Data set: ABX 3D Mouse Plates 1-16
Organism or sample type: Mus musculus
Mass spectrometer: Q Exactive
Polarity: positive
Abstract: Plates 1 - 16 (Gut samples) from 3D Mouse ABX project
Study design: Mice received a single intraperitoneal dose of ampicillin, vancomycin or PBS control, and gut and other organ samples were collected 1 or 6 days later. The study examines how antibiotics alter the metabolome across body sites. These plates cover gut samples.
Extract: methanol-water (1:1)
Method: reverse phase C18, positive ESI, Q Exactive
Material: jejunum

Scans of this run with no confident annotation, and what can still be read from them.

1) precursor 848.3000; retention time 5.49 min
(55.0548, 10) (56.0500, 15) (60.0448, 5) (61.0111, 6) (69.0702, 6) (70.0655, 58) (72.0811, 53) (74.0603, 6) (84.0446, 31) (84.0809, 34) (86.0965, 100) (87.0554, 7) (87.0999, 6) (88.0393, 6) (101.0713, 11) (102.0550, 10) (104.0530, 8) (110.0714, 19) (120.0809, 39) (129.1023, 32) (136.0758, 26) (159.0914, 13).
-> Small ions: 120.0809 C8H10N+, 86.0965 C5H12N+, 84.0809 C5H10N+, 72.0811 C4H10N+, 70.0655 C4H8N+.

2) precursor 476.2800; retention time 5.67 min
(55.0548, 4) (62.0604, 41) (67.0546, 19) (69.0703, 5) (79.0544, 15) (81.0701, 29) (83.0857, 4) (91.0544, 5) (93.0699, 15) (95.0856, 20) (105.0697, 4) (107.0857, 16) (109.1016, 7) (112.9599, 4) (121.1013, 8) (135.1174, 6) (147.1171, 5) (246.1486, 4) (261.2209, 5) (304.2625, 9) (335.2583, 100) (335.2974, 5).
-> Peaks explained: 335.2583 C21H35O3+, 95.0856 C7H11+, 81.0701 C6H9+, 62.0604 C2H8NO+. Tentatively the lipid LPE 18:3 (C23H42NO7P, [M+H]+).

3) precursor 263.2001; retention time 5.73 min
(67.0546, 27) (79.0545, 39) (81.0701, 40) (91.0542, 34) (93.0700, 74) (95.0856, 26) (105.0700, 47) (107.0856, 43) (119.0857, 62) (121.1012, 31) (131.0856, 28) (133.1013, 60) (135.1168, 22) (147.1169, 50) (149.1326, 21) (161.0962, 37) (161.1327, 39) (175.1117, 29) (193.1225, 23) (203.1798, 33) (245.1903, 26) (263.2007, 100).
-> Neutral losses: H2O to 245.1903, C2H4O2 to 203.1798. Main product ions: 133.1013 C10H13+, 119.0857 C9H11+, 93.0700 C7H9+. Tentatively the lipid FA 17:3;O (C17H28O3, [M+H-H2O]+).

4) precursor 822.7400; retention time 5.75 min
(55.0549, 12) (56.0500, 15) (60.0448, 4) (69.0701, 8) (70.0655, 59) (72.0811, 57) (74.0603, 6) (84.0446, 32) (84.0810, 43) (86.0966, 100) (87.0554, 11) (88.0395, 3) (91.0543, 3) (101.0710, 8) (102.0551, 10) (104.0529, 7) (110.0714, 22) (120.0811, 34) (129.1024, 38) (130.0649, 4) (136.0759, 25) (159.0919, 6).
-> Small ions: 129.1024 C6H13N2O+, 86.0966 C5H12N+, 84.0810 C5H10N+, 72.0811 C4H10N+, 70.0655 C4H8N+.

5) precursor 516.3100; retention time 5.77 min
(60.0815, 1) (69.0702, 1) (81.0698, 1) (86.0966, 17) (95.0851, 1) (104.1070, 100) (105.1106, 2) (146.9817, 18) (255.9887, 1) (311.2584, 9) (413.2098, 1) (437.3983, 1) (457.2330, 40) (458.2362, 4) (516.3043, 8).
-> Small ions: 104.1070 C5H14NO+, 86.0966 C5H12N+.

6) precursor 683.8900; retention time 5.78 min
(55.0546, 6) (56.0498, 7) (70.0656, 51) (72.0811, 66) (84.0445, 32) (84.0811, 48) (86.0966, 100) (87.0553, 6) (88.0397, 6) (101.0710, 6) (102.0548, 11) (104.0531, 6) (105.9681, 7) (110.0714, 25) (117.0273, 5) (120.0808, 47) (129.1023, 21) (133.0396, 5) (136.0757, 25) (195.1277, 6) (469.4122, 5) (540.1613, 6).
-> Small ions: 120.0808 C8H10N+, 86.0966 C5H12N+, 84.0811 C5H10N+, 72.0811 C4H10N+, 70.0656 C4H8N+.

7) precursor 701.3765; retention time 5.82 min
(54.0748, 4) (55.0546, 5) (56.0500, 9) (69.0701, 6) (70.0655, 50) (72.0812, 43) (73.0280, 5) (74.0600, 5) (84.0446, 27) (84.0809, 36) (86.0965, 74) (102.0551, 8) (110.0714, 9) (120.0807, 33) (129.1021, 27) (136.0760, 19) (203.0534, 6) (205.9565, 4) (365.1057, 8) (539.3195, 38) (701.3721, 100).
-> Small ions: 120.0807 C8H10N+, 86.0965 C5H12N+, 84.0809 C5H10N+, 72.0812 C4H10N+, 70.0655 C4H8N+.

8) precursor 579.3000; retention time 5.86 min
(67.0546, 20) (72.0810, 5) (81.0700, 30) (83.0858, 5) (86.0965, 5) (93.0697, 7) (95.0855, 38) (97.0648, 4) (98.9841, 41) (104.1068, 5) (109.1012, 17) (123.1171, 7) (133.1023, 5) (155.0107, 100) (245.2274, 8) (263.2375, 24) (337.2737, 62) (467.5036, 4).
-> Small ions: 109.1012 C8H13+, 95.0855 C7H11+, 93.0697 C7H9+, 81.0700 C6H9+, 67.0546 C5H7+.

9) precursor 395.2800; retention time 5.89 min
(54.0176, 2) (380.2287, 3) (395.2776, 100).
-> Ion formula probably C23H39O5+. This ion alone may not settle the call.

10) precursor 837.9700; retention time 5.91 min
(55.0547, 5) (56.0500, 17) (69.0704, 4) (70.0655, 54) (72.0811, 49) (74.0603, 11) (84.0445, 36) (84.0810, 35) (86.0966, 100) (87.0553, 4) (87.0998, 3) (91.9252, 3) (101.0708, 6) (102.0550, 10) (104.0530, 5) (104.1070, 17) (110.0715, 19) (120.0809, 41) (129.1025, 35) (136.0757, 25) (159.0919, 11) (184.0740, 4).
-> Small ions: 120.0809 C8H10N+, 86.0966 C5H12N+, 84.0445 C4H6NO+, 72.0811 C4H10N+, 70.0655 C4H8N+.

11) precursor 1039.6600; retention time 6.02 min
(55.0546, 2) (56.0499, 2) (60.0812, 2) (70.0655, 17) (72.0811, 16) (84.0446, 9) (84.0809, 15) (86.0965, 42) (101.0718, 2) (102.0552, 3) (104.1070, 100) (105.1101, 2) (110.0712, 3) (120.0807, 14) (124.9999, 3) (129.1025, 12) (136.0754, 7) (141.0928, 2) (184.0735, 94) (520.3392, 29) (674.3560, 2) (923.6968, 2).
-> Small ions: 104.1070 C5H14NO+, 86.0965 C5H12N+, 84.0809 C5H10N+, 72.0811 C4H10N+, 70.0655 C4H8N+.

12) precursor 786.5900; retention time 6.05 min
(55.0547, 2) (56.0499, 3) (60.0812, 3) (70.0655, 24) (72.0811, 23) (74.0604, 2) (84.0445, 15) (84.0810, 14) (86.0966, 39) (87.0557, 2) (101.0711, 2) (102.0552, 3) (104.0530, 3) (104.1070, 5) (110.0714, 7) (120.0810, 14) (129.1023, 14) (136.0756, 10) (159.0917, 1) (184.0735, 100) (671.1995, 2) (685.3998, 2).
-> Small ions: 86.0966 C5H12N+, 84.0810 C5H10N+, 84.0445 C4H6NO+, 72.0811 C4H10N+, 70.0655 C4H8N+.

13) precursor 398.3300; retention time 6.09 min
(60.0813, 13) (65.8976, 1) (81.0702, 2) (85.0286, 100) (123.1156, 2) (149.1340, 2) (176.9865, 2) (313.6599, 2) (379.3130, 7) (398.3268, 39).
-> Small ions: 85.0286 C4H5O2+, 60.0813 C3H10N+.

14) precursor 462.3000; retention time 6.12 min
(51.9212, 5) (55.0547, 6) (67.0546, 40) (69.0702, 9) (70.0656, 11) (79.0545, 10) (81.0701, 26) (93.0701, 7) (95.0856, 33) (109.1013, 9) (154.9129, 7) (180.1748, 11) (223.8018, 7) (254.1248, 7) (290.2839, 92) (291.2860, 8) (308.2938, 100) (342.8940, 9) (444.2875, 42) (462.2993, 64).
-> Fragment formulas: 444.2875 C23H43NO5P+, 308.2938 C20H38NO+, 290.2839 C20H36N+. Likely the lipid LPE O-18:3 (C23H44NO6P, [M+H]+).

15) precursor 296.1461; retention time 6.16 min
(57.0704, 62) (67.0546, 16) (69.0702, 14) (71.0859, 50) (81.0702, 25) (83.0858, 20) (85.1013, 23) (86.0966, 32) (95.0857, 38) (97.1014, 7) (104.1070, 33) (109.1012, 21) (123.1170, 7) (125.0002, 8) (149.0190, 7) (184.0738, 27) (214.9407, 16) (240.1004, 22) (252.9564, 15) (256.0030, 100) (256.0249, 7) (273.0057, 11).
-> Small ions: 104.1070 C5H14NO+, 95.0857 C7H11+, 86.0966 C5H12N+, 71.0859 C5H11+, 57.0704 C4H9+.

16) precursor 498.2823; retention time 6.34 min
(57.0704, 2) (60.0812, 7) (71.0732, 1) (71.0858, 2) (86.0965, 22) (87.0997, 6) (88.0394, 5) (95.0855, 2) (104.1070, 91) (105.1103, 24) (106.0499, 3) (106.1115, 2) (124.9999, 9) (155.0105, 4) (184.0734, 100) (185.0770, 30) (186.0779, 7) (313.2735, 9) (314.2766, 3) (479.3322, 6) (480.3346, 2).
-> Likely the lipid LPS 16:0 (C22H44NO9P, [M+H]+).

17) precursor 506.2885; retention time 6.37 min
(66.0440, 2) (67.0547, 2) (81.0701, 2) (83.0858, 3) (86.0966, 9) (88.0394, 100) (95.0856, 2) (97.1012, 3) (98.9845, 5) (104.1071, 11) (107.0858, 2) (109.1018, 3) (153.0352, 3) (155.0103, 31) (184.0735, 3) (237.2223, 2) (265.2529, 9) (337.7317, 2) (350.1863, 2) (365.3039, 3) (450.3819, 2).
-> Ion formula probably C24H45NO8P+. This ion alone may not settle the call.

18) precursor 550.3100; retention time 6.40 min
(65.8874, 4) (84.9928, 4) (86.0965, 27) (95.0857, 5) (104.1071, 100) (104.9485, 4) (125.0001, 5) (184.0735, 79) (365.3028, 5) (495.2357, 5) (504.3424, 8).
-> Small ions: 104.1071 C5H14NO+, 95.0857 C7H11+, 86.0965 C5H12N+.

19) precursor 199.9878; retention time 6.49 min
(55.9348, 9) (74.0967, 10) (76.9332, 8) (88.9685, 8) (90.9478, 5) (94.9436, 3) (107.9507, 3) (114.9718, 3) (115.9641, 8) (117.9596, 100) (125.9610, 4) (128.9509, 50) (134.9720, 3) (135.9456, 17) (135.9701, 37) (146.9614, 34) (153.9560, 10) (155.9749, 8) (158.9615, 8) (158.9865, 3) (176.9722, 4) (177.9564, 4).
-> Likely inorganic or metal-containing ion.

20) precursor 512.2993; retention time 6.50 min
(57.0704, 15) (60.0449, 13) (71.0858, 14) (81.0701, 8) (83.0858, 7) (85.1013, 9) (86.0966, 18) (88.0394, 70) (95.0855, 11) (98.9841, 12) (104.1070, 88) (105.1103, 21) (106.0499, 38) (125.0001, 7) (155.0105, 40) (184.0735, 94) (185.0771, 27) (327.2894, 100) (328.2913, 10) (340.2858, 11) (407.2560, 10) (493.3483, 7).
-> Main product ions: 327.2894 C20H39O3+, 184.0735 C5H15NO4P+. Tentatively the lipid LPS 17:0 (C23H46NO9P, [M+H]+).

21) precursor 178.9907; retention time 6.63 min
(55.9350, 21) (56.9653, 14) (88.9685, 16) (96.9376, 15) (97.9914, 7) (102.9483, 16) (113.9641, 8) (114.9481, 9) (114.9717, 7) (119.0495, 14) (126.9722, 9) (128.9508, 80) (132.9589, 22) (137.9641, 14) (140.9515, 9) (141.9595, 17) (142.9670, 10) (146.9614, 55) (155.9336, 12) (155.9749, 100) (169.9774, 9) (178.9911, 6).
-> Likely inorganic or metal-containing ion.

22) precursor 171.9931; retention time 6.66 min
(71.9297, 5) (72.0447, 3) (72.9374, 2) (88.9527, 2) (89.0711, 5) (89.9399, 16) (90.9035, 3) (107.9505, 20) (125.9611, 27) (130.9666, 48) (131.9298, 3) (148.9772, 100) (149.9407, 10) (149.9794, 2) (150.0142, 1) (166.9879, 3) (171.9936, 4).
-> Likely inorganic or metal-containing ion.
